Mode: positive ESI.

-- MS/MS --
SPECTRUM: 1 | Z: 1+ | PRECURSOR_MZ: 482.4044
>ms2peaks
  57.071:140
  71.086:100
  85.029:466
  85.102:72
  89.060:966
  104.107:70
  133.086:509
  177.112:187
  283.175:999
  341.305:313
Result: C25H56NO7+; most likely C25H52O7 as [M+NH4]+. No structure assigned. Confidence 0.82. Observed at 192 s.
Peak formulas, by exact mass: m/z 283.175 C12H27O7+; m/z 85.102 C6H13+; m/z 85.029 C4H5O2+; m/z 71.086 C5H11+; m/z 57.071 C4H9+
Ranked candidates for C25H52O7 [M+NH4]+: CCCCCCCCCCCCCOCCOCCOCCOCCOCCOCCO, p=0.30; CCCCCCCCCCCC(C)OCCOCCOCCOCCOCCOCCO (in silico), p=0.06; something else, p=0.64

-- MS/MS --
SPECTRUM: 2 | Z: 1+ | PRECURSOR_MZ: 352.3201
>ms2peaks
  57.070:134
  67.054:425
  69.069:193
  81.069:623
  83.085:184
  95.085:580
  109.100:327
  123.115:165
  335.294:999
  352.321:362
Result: Best ion formula, uncertain: C22H42NO2+. A better scan would help confirm this. Observed at 192 s.

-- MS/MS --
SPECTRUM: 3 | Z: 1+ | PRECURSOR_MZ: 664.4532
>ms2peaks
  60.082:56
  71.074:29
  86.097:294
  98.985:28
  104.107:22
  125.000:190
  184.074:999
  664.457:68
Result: Likely the lipid PC 26:1;O (C34H66NO9P, [M+H]+). Confidence 0.78. Observed at 192 s.
Peak formulas, by exact mass: m/z 664.457 precursor; m/z 184.074 C5H15NO4P+; m/z 125.000 C2H6O4P+; m/z 86.097 C5H12N+; m/z 60.082 C3H10N+

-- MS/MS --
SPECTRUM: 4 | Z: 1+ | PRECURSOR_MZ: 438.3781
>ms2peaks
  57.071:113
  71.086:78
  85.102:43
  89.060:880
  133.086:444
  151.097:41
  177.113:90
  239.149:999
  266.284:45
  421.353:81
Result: C23H52NO6+; most likely C23H48O6 as [M+NH4]+. No structure assigned. Likely class: Organooxygen compounds. Confidence 0.88. Observed at 192 s.
Peak formulas, by exact mass: m/z 421.353 C23H49O6+; m/z 239.149 C10H23O6+; m/z 151.097 C6H15O4+; m/z 85.102 C6H13+; m/z 71.086 C5H11+; m/z 57.071 C4H9+
Ranked candidates for C23H48O6 [M+NH4]+: 2-[2-[2-[2-(2-tridecoxyethoxy)ethoxy]ethoxy]ethoxy]ethanol, CCCCCCCCCCCCCOCCOCCOCCOCCOCCO, p=0.20; CCCCCCCCCCCC(C)OCCOCCOCCOCCOCCO (in silico), p=0.11; something else, p=0.69

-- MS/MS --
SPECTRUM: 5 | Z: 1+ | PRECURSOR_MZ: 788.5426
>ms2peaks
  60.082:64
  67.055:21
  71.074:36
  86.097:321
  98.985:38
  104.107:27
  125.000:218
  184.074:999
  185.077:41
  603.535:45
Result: Likely the lipid PS 36:2 (C42H78NO10P, [M+H]+). Confidence 0.85. Observed at 193 s.
Peak formulas, by exact mass: m/z 603.535 C39H71O4+; m/z 184.074 C5H15NO4P+; m/z 125.000 C2H6O4P+; m/z 86.097 C5H12N+; m/z 60.082 C3H10N+

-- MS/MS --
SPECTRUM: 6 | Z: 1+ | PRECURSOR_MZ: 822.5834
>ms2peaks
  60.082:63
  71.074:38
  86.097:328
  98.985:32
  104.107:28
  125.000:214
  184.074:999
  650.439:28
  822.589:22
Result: Low-mass fragments fit 86.097 C5H12N+, 60.082 C3H10N+. No formula scored well. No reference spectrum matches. Observed at 194 s.

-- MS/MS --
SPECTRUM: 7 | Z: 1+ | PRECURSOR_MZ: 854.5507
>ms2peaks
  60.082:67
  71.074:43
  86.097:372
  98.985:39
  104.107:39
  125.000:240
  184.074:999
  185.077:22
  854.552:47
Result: Tentatively the lipid PC 38:6;O3 (C46H80NO11P, [M+H]+). Confidence 0.64. Observed at 194 s.
Peak formulas, by exact mass: m/z 854.552 precursor; m/z 184.074 C5H15NO4P+; m/z 125.000 C2H6O4P+; m/z 86.097 C5H12N+; m/z 60.082 C3H10N+

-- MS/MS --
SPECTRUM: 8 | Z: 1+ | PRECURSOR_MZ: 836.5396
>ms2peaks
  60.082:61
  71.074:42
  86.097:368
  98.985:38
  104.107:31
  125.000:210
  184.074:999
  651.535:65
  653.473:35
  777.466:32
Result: C46H79NO10P+; most likely C46H78NO10P as [M+H]+. No structure assigned. A better scan would help confirm this. Confidence 0.88. Observed at 196 s.
Peak formulas, by exact mass: m/z 184.074 C5H15NO4P+; m/z 125.000 C2H6O4P+; m/z 86.097 C5H12N+; m/z 60.082 C3H10N+

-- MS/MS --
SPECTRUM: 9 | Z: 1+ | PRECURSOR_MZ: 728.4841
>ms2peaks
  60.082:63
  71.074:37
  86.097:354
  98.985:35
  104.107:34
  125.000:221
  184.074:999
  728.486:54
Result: Formula candidates: C39H71NO9P+ (100% of fragment height). If right, neutral C39H70NO9P, [M+H]+. Under C39H71NO9P+: fragments: 184.074 C5H15NO4P+, 125.000 C2H6O4P+, 86.097 C5H12N+, 60.082 C3H10N+. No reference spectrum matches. Observed at 196 s.

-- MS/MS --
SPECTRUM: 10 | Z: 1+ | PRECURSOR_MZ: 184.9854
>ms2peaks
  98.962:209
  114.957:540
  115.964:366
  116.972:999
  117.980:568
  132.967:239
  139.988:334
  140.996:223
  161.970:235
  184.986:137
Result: Likely inorganic or metal-containing ion. Confidence 0.80. Observed at 197 s.

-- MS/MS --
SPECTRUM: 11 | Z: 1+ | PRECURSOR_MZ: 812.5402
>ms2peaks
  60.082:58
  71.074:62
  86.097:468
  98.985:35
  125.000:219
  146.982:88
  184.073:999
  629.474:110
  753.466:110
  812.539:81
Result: C44H79NO10P+; most likely C44H78NO10P as [M+H]+. No structure assigned. Likely class: Glycerophospholipids. Confidence 0.73. Observed at 197 s.
Peak formulas, by exact mass: m/z 812.539 precursor; m/z 184.073 C5H15NO4P+; m/z 125.000 C2H6O4P+; m/z 86.097 C5H12N+; m/z 60.082 C3H10N+

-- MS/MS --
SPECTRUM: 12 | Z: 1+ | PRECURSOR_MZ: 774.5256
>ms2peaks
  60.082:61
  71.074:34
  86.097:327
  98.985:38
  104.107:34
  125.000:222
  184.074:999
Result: Best ion formula, uncertain: C39H78NNaO10P+. This ion alone may not settle the call. Confidence 0.54. Observed at 197 s.
Peak formulas, by exact mass: m/z 86.097 C5H12N+; m/z 60.082 C3H10N+

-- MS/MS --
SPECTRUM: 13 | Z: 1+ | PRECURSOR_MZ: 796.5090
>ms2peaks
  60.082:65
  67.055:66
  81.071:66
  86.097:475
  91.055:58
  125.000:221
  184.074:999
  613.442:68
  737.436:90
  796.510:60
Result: Best ion formula, uncertain: C41H76NNaO10P+. This ion alone may not settle the call. Confidence 0.86. Observed at 198 s.
Peak formulas, by exact mass: m/z 796.510 precursor; m/z 737.436 C38H67NaO10P+; m/z 613.442 C38H62O4P+; m/z 91.055 C7H7+; m/z 86.097 C5H12N+; m/z 81.071 C6H9+; m/z 67.055 C5H7+; m/z 60.082 C3H10N+

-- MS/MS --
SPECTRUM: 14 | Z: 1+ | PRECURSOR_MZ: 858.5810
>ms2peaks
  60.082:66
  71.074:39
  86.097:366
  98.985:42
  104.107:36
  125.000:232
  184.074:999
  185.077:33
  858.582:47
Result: Best ion formula, uncertain: C46H85NO11P+. Likely class: Glycerophospholipids. Confidence 0.80. Observed at 198 s.
Peak formulas, by exact mass: m/z 858.582 precursor; m/z 184.074 C5H15NO4P+; m/z 125.000 C2H6O4P+; m/z 98.985 H4O4P+; m/z 86.097 C5H12N+; m/z 60.082 C3H10N+

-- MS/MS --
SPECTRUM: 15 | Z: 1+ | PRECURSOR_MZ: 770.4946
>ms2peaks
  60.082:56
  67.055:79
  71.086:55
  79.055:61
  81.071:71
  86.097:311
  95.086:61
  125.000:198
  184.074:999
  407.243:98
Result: Tentatively the lipid PS 35:4 (C41H72NO10P, [M+H]+). This spectrum alone may not be enough to confirm it. Confidence 0.53. Observed at 198 s.
Peak formulas, by exact mass: m/z 407.243 C23H35O6+; m/z 184.074 C5H15NO4P+; m/z 125.000 C2H6O4P+; m/z 95.086 C7H11+; m/z 86.097 C5H12N+; m/z 81.071 C6H9+; m/z 79.055 C6H7+; m/z 71.086 C5H11+; m/z 67.055 C5H7+; m/z 60.082 C3H10N+

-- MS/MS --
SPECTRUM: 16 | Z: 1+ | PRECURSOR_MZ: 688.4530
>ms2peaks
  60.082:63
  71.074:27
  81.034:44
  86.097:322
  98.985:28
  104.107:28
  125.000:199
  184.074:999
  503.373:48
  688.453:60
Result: Best ion formula, uncertain: C36H67NO9P+. Confidence 0.88. Observed at 199 s.
Peak formulas, by exact mass: m/z 688.453 precursor; m/z 503.373 C31H51O5+; m/z 184.074 C5H15NO4P+; m/z 125.000 C2H6O4P+; m/z 86.097 C5H12N+; m/z 81.034 C5H5O+; m/z 60.082 C3H10N+

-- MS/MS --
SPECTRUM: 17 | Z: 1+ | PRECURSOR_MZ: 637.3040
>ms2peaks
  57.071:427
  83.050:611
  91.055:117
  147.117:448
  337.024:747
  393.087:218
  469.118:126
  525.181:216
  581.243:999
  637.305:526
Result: Best ion formula, uncertain: C33H51O8P2+. Confidence 0.66. Observed at 200 s.
Peak formulas, by exact mass: m/z 637.305 precursor; m/z 581.243 C29H43O8P2+; m/z 525.181 C25H35O8P2+; m/z 469.118 C21H27O8P2+; m/z 393.087 C15H23O8P2+; m/z 337.024 C11H15O8P2+; m/z 147.117 C11H15+; m/z 91.055 C7H7+; m/z 83.050 C5H7O+; m/z 57.071 C4H9+

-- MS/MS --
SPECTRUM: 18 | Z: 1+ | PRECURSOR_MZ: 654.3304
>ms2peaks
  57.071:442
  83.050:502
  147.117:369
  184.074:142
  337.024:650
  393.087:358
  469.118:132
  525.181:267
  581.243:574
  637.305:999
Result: Tentatively CC(C)(C)c1ccc(OP2(=O)OCC3(CO2)COP(=O)(Oc2ccc(C(C)(C)C)cc2C(C)(C)C)OC3)c(C(C)(C)C)c1 (C33H50O8P2, [M+NH4]+). Confidence 0.50. Observed at 200 s.
Peak formulas, by exact mass: m/z 637.305 C33H51O8P2+; m/z 581.243 C29H43O8P2+; m/z 525.181 C25H35O8P2+; m/z 469.118 C21H27O8P2+; m/z 393.087 C15H23O8P2+; m/z 337.024 C11H15O8P2+; m/z 184.074 C5H15NO4P+; m/z 147.117 C11H15+; m/z 83.050 C5H7O+; m/z 57.071 C4H9+
Ranked candidates for C33H50O8P2 [M+NH4]+: CC(C)(C)c1ccc(OP2(=O)OCC3(CO2)COP(=O)(Oc2ccc(C(C)(C)C)cc2C(C)(C)C)OC3)c(C(C)(C)C)c1, p=0.50; something else, p=0.50

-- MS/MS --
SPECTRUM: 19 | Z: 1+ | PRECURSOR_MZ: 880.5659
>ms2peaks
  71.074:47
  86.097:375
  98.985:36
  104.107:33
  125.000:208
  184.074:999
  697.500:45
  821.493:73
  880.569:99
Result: Best ion formula, uncertain: C46H84NNaO11P+. Likely class: Glycerophospholipids. This ion alone may not settle the call. Confidence 0.77. Observed at 201 s.
Peak formulas, by exact mass: m/z 880.569 precursor; m/z 697.500 C43H70O5P+; m/z 86.097 C5H12N+

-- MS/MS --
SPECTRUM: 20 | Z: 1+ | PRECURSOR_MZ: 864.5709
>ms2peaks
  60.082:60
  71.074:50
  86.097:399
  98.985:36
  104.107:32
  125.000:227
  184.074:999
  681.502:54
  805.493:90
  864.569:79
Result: Best ion formula, uncertain: C46H84NNaO10P+. This ion alone may not settle the call. Confidence 0.88. Observed at 202 s.
Peak formulas, by exact mass: m/z 864.569 precursor; m/z 86.097 C5H12N+; m/z 60.082 C3H10N+

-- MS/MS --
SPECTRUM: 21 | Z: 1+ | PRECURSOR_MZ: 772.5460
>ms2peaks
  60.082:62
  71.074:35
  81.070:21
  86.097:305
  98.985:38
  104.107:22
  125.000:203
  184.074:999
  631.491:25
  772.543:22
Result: Likely the lipid PC 34:3;O (C42H78NO9P, [M+H]+). Confidence 0.86. Observed at 203 s.
Peak formulas, by exact mass: m/z 772.543 precursor; m/z 184.074 C5H15NO4P+; m/z 125.000 C2H6O4P+; m/z 86.097 C5H12N+; m/z 60.082 C3H10N+

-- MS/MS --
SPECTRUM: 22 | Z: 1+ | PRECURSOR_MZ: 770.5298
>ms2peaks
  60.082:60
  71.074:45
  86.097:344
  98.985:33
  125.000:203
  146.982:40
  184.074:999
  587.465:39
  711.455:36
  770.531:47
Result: Tentatively the lipid PC 34:4;O (C42H76NO9P, [M+H]+). Confidence 0.69. Observed at 203 s.
Peak formulas, by exact mass: m/z 770.531 precursor; m/z 184.074 C5H15NO4P+; m/z 125.000 C2H6O4P+; m/z 86.097 C5H12N+; m/z 60.082 C3H10N+

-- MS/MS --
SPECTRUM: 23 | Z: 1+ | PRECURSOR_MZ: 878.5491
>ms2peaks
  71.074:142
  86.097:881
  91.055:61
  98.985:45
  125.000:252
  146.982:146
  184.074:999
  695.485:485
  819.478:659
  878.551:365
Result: Neutral losses: C3H9N to 819.478. Low-mass fragments fit 91.055 C7H7+, 86.097 C5H12N+. No formula scored well. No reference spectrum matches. Observed at 203 s.

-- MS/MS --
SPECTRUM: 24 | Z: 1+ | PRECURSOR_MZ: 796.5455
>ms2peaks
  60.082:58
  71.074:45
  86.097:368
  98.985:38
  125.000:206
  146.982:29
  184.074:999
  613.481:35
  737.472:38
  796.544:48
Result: C44H79NO9P+; most likely C44H78NO9P as [M+H]+. No structure assigned. Confidence 0.81. Observed at 204 s.
Peak formulas, by exact mass: m/z 796.544 precursor; m/z 184.074 C5H15NO4P+; m/z 125.000 C2H6O4P+; m/z 86.097 C5H12N+; m/z 60.082 C3H10N+

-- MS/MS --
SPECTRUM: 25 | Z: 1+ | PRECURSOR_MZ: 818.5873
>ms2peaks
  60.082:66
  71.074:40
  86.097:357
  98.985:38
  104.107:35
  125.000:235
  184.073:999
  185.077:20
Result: Tentatively the lipid PC 36:2;O2 (C44H84NO10P, [M+H]+). Confidence 0.68. Observed at 204 s.
Peak formulas, by exact mass: m/z 184.073 C5H15NO4P+; m/z 125.000 C2H6O4P+; m/z 86.097 C5H12N+; m/z 60.082 C3H10N+

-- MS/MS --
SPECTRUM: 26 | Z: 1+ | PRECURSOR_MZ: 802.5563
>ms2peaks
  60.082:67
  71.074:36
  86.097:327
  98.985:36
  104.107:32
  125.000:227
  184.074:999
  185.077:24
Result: Low-mass fragments fit 86.097 C5H12N+, 60.082 C3H10N+. No formula scored well. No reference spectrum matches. Observed at 205 s.

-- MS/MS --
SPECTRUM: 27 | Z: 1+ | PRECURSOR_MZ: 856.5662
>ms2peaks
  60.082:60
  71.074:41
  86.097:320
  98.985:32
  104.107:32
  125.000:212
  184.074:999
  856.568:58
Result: Low-mass fragments fit 86.097 C5H12N+, 60.082 C3H10N+. No formula scored well. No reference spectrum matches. Observed at 205 s.

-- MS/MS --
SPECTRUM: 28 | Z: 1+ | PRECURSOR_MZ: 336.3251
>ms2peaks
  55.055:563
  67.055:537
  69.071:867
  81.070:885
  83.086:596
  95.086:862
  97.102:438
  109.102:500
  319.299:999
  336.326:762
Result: Tentatively the lipid FA 22:2 amide (C22H41NO, [M+H]+). Confidence 0.61. Observed at 206 s.
Peak formulas, by exact mass: m/z 336.326 precursor; m/z 319.299 C22H39O+; m/z 109.102 C8H13+; m/z 97.102 C7H13+; m/z 95.086 C7H11+; m/z 83.086 C6H11+; m/z 81.070 C6H9+; m/z 69.071 C5H9+; m/z 67.055 C5H7+; m/z 55.055 C4H7+

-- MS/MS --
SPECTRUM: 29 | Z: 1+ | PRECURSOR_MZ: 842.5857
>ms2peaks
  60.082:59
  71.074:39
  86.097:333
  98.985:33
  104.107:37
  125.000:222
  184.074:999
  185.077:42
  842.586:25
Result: Tentatively the lipid PC 38:4;O2 (C46H84NO10P, [M+H]+). Confidence 0.69. Observed at 206 s.
Peak formulas, by exact mass: m/z 842.586 precursor; m/z 184.074 C5H15NO4P+; m/z 125.000 C2H6O4P+; m/z 86.097 C5H12N+; m/z 60.082 C3H10N+

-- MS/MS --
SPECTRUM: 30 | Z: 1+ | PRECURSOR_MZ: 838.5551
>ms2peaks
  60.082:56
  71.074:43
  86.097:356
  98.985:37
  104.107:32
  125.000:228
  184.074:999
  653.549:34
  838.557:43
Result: Best ion formula, uncertain: C46H81NO10P+. Likely class: Glycerophospholipids. A better scan would help confirm this. Confidence 0.86. Observed at 207 s.
Peak formulas, by exact mass: m/z 838.557 precursor; m/z 184.074 C5H15NO4P+; m/z 125.000 C2H6O4P+; m/z 86.097 C5H12N+; m/z 60.082 C3H10N+

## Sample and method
Organism: Mus musculus
Instrument: Q Exactive Plus
Preparation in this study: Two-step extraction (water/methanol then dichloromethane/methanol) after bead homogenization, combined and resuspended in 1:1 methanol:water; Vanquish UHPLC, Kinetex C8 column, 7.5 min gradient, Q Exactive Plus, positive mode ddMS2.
Run details: extract: methanol-water then dichloromethane-methanol; latitude and longitude as deposited: 35.19 N, 97.44 W; treatment: influenza A virus infection; method: C8 reverse phase, positive polarity, ddMS2, Q Exactive Plus; material: lung tissue; health: influenza
Dataset: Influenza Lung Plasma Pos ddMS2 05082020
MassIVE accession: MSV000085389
